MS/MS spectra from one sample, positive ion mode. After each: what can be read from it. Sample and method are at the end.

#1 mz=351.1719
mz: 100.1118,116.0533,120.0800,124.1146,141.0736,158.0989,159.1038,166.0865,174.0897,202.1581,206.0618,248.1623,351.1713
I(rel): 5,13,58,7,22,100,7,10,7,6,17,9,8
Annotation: Tentative formulas, best first: C18H27N2O3S+ 0.18. Fragments with one fitting formula: 100.1118 C6H14N+. Elutes at 6.0 min.

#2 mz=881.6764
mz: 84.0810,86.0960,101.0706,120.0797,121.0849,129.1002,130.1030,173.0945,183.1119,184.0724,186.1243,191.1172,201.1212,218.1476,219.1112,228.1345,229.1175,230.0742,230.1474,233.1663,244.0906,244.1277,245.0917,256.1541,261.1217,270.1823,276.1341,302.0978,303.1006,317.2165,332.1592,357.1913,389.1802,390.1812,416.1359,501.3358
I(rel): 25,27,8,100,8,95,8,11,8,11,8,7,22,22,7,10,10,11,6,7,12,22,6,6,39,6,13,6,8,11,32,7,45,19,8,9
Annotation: Fragments with one fitting formula: 101.0706 C4H9N2O+, 86.0960 C5H12N+, 84.0810 C5H10N+. Possible markers: 84.0810 (lysine or pipecolate immonium). Elutes at 6.0 min.

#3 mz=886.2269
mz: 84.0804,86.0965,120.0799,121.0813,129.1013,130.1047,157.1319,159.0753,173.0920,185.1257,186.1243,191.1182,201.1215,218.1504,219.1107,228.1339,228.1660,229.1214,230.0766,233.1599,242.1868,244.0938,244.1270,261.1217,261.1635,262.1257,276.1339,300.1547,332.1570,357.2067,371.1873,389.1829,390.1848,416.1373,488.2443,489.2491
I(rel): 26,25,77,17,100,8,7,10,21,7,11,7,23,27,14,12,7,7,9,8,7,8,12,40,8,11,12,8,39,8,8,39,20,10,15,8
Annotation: Fragments with one fitting formula: 159.0753 C6H11N2O3+, 86.0965 C5H12N+, 84.0804 C5H10N+. Possible markers: 86.0965 (leucine or isoleucine immonium), 84.0804 (lysine or pipecolate immonium). Elutes at 5.9 min.

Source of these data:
Source given for the study: food metagenome
Acquired on: maXis
Sample: setting: food; food type: Catfish_cooked_NS_as_to_cooking_method; method: C18 RP-UHPLC, positive mode, Bruker maXis Impact; extract: ethanol; material: african catfish
Dataset: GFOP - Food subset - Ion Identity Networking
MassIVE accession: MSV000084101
